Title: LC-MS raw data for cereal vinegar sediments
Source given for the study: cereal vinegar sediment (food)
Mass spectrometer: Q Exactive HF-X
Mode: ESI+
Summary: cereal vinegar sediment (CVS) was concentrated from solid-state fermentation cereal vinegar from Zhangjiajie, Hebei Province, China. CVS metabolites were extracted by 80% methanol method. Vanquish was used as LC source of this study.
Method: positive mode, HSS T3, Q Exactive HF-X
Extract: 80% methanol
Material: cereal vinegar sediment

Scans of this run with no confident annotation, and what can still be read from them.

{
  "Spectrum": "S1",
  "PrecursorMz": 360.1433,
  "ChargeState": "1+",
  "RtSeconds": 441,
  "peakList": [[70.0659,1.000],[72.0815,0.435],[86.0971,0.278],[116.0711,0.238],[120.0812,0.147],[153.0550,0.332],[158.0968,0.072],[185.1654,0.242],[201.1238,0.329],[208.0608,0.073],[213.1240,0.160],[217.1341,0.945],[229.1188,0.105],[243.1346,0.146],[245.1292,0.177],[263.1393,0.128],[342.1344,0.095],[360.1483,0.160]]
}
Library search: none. No confident formula. By mass alone: 158.0968 C11H12N+, 153.0550 C8H9O3+, 120.0812 C8H10N+, 116.0711 C5H10NO2+, 86.0971 C5H12N+, 72.0815 C4H10N+, 70.0659 C4H8N+.

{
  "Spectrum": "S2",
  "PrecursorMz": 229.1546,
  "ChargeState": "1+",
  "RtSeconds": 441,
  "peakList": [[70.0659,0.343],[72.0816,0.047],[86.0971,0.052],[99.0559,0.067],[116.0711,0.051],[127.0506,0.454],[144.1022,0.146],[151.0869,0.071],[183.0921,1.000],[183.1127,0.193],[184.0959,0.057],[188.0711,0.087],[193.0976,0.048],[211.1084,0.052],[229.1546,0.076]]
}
Tentative composition C11H21N2O3+.
Assigned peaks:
  229.1546: precursor
  183.1127: C9H15N2O2+
  151.0869: C8H11N2O+
  144.1022: C7H14NO2+
  127.0506: C5H7N2O2+
  116.0711: C5H10NO2+
  99.0559: C4H7N2O+
  86.0971: C5H12N+
  72.0816: C4H10N+
  70.0659: C4H8N+

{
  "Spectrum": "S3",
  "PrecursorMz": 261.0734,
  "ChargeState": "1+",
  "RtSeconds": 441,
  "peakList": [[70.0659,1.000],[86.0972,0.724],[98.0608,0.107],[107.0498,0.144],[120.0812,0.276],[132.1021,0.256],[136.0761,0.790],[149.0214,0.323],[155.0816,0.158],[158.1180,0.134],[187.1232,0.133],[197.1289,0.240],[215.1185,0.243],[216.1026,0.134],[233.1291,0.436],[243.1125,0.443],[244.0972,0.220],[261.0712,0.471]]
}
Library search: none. No confident formula. By mass alone: 107.0498 C7H7O+, 98.0608 C5H8NO+, 70.0659 C4H8N+.

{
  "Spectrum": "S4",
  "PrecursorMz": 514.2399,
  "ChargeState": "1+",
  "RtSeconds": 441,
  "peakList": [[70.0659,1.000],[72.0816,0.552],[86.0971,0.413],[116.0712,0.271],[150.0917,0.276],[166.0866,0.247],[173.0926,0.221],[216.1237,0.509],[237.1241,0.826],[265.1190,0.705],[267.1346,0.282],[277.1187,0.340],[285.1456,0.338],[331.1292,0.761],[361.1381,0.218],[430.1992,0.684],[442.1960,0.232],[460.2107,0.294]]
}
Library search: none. No confident formula. Mass differences fit 3 H2O to 460.2107. By mass alone: 173.0926 C7H13N2O3+, 150.0917 C9H12NO+, 116.0712 C5H10NO2+, 86.0971 C5H12N+, 72.0816 C4H10N+, 70.0659 C4H8N+.

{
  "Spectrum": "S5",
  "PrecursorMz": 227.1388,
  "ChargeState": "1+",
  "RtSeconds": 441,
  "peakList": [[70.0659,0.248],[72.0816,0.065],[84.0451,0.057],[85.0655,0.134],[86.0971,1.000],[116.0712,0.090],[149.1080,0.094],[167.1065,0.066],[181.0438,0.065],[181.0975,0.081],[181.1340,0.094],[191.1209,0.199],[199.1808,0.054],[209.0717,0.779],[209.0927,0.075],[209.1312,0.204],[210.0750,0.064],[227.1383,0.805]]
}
C11H19N2O3+; most likely C11H18N2O3 as [M+H]+. No structure assigned.
Assigned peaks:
  227.1383: precursor
  181.1340: C10H17N2O+
  181.0975: C9H13N2O2+
  167.1065: C10H15O2+
  149.1080: C9H13N2+
  116.0712: C5H10NO2+
  86.0971: C5H12N+
  85.0655: C5H9O+
  84.0451: C4H6NO+
  72.0816: C4H10N+
  70.0659: C4H8N+

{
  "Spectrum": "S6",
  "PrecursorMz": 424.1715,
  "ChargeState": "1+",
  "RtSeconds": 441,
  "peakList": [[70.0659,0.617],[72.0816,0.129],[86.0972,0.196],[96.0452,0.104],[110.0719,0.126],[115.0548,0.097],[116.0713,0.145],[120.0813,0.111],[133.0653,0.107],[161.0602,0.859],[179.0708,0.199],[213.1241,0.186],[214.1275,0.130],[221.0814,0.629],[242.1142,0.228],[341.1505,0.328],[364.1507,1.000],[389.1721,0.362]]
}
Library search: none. Candidate ion formulas, none certain: C19H26N3O8+ (87% of fragment height). If right, neutral C19H25N3O8, [M+H]+. If C19H26N3O8+: fragment formulas: 364.1507 C17H22N3O6+, 242.1142 C10H16N3O4+, 221.0814 C12H13O4+, 213.1241 C10H17N2O3+, 179.0708 C10H11O3+, 161.0602 C10H9O2+, 133.0653 C9H9O+, 120.0813 C8H10N+, 116.0713 C5H10NO2+, 115.0548 C9H7+, 110.0719 C5H8N3+, 96.0452 C5H6NO+, 86.0972 C5H12N+, 72.0816 C4H10N+, 70.0659 C4H8N+.

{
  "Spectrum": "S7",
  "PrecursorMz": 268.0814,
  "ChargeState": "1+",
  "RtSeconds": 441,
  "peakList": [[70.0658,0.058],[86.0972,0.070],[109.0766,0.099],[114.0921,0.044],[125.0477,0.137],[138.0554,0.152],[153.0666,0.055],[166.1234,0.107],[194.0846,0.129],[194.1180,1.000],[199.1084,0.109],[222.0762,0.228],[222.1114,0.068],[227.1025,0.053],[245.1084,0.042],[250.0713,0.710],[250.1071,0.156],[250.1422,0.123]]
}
C12H14NO6+; most likely C12H13NO6 as [M+H]+. No structure assigned.

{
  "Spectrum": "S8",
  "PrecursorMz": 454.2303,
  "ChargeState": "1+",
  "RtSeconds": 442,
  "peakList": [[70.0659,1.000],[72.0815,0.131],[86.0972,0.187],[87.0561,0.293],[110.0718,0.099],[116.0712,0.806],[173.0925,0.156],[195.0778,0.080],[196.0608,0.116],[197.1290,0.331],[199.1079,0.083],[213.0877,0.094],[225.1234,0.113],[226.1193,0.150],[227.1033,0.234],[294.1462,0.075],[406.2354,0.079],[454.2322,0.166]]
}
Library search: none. No confident formula. By mass alone: 173.0925 C7H13N2O3+, 116.0712 C5H10NO2+, 110.0718 C5H8N3+, 87.0561 C3H7N2O+, 86.0972 C5H12N+, 72.0815 C4H10N+, 70.0659 C4H8N+.

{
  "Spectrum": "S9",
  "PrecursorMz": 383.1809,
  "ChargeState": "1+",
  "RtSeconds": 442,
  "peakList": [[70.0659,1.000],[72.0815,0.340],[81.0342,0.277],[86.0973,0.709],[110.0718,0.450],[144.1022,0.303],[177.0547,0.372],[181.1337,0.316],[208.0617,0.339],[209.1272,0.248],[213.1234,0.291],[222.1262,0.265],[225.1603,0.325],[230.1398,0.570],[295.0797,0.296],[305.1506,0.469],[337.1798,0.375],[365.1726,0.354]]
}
Tentative composition C18H27N2O7+. This ion alone may not settle the call.
Assigned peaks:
  365.1726: C18H25N2O6+
  305.1506: C16H21N2O4+
  230.1398: C11H20NO4+
  225.1603: C12H21N2O2+
  222.1262: C13H18O3+•
  213.1234: C10H17N2O3+
  208.0617: C10H10NO4+
  181.1337: C10H17N2O+
  177.0547: C10H9O3+
  144.1022: C7H14NO2+
  86.0973: C5H12N+
  81.0342: C5H5O+
  72.0815: C4H10N+
  70.0659: C4H8N+

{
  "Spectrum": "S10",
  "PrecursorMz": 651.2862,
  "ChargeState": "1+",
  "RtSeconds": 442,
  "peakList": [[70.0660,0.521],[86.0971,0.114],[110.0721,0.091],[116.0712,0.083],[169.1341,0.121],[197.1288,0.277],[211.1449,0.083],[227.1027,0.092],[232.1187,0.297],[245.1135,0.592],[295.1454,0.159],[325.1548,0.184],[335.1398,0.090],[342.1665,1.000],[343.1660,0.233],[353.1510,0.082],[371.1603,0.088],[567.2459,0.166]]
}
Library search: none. No confident formula. By mass alone: 169.1341 C9H17N2O+, 116.0712 C5H10NO2+, 110.0721 C5H8N3+, 86.0971 C5H12N+, 70.0660 C4H8N+.

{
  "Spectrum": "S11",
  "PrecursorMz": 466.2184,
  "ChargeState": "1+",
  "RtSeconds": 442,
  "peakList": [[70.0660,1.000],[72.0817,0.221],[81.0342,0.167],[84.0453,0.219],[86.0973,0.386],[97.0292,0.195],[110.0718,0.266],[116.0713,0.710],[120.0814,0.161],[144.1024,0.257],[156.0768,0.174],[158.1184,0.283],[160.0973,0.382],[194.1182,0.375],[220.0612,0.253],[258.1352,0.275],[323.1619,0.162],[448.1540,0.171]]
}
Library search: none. Candidate ion formulas, none certain: C22H32N3O8+ (92% of fragment height). If right, neutral C22H31N3O8, [M+H]+. If C22H32N3O8+: fragment formulas: 323.1619 C16H23N2O5+, 258.1352 C12H20NO5+, 220.0612 C11H10NO4+, 194.1182 C11H16NO2+, 160.0973 C7H14NO3+, 158.1184 C8H16NO2+, 156.0768 C6H10N3O2+, 144.1024 C7H14NO2+, 120.0814 C8H10N+, 116.0713 C5H10NO2+, 110.0718 C5H8N3+, 97.0292 C5H5O2+, 86.0973 C5H12N+, 84.0453 C4H6NO+, 81.0342 C5H5O+, 72.0817 C4H10N+, 70.0660 C4H8N+.

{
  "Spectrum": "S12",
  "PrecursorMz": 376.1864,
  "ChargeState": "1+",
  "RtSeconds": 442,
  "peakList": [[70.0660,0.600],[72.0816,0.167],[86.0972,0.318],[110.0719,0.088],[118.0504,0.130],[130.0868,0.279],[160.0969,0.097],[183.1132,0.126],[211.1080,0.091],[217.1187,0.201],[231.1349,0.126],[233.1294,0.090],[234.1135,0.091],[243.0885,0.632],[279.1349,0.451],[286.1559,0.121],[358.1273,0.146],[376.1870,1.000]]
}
Tentative composition C19H26N3O5+.
Chance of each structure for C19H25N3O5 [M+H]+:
  0.09 Pro-Tyr-Pro, O=C(NC(Cc1ccc(O)cc1)C(=O)N1CCCC1C(=O)O)C1CCCN1
  0.09 Pro-Pro-Tyr, O=C(O)C(Cc1ccc(O)cc1)NC(=O)C1CCCN1C(=O)C1CCCN1
  0.04 O=C(O)C(Cc1ccccc1)NC(=O)C1CC(O)CN1C(=O)C1CCCN1 (in silico)
  0.78 not listed
Assigned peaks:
  376.1870: precursor
  286.1559: C16H20N3O2+
  279.1349: C14H19N2O4+
  234.1135: C13H16NO3+
  233.1294: C13H17N2O2+
  231.1349: C10H19N2O4+
  217.1187: C9H17N2O4+
  211.1080: C10H15N2O3+
  183.1132: C9H15N2O2+
  160.0969: C7H14NO3+
  130.0868: C6H12NO2+
  118.0504: C4H8NO3+
  110.0719: C5H8N3+
  86.0972: C5H12N+
  72.0816: C4H10N+
  70.0660: C4H8N+

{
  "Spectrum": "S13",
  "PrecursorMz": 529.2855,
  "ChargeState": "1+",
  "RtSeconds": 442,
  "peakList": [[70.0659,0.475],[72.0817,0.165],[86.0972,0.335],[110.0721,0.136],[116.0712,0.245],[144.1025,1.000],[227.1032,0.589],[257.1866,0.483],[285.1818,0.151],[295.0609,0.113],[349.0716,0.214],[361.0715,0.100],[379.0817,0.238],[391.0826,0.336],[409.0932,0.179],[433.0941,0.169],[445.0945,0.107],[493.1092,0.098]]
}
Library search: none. No confident formula. By mass alone: 144.1025 C7H14NO2+, 116.0712 C5H10NO2+, 110.0721 C5H8N3+, 86.0972 C5H12N+, 72.0817 C4H10N+, 70.0659 C4H8N+.

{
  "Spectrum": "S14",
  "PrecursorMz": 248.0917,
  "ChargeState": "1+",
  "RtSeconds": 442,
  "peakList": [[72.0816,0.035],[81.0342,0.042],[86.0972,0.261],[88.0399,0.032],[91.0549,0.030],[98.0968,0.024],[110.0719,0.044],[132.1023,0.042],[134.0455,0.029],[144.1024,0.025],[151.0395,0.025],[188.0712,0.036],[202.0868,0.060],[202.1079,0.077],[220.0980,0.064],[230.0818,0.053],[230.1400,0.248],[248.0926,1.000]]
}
Tentative composition C13H14NO4+. Possibly formed in the source.

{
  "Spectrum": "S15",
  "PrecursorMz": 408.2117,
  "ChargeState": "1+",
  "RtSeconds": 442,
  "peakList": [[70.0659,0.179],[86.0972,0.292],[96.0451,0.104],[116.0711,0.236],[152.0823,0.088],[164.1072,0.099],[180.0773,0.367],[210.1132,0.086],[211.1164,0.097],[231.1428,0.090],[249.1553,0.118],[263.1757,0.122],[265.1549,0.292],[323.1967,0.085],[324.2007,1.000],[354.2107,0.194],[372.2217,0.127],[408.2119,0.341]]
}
Tentative composition C20H30N3O6+. This scan alone may not settle the call.
Assigned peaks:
  408.2119: precursor
  265.1549: C14H21N2O3+
  263.1757: C15H23N2O2+
  210.1132: C11H16NO3+
  180.0773: C8H10N3O2+
  164.1072: C10H14NO+
  152.0823: C7H10N3O+
  116.0711: C5H10NO2+
  96.0451: C5H6NO+
  86.0972: C5H12N+
  70.0659: C4H8N+
